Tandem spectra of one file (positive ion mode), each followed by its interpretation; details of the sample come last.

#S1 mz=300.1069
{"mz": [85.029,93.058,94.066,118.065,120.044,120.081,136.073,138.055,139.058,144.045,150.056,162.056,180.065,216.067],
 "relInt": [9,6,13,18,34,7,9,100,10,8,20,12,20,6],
 "ion": ["C4H5O2+","","C6H8N+","C8H8N+","C7H6NO+","C8H10N+","","C7H8NO2+","","C9H6NO+","C8H8NO2+","C9H8NO2+","C9H10NO3+","C12H10NO3+ (loss of CH8O4)"]}
Assignment: Likely N-(4-carboxyphenyl)hexopyranosylamine, O=C(O)c1ccc(NC2OC(CO)C(O)C(O)C2O)cc1 or a close isomer (C13H17NO7, [M+H]+). Class: Benzene and substituted derivatives. Estimated probability 0.73. RT = 0.6 min.
Chance of each structure for C13H17NO7 [M+H]+: N-(4-carboxyphenyl)hexopyranosylamine, O=C(O)c1ccc(NC2OC(CO)C(O)C(O)C2O)cc1, p=0.49 | none of these, p=0.51

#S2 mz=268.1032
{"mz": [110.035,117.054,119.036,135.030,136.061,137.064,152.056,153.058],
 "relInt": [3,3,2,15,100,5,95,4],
 "ion": ["","","","C5H3N4O+","C5H6N5+","","C5H6N5O+",""]}
Assignment: Likely Adenosine, Nc1ncnc2c1ncn2C1OC(CO)C(O)C1O or a close isomer (C10H13N5O4, [M+H]+). Estimated probability 0.83. RT = 0.7 min.
Chance of each structure for C10H13N5O4 [M+H]+: Adenosine, Nc1ncnc2c1ncn2C1OC(CO)C(O)C1O, p=0.41 | none of these, p=0.59

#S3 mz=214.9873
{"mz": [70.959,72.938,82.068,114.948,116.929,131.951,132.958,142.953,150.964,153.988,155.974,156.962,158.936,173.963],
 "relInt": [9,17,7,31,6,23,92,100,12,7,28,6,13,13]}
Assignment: Reads as inorganic or metal-containing ion. Estimated probability 0.80. RT = 0.7 min

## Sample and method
Mass spectrometer: impact
Preparation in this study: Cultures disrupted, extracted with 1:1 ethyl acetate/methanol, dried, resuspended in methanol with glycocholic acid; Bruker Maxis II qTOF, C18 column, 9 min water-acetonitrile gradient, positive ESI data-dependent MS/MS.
This injection: run type: medium control; setting: static 24-well plate, 37 C; time: 72 h; medium: SCFM3 artificial sputum medium
Study: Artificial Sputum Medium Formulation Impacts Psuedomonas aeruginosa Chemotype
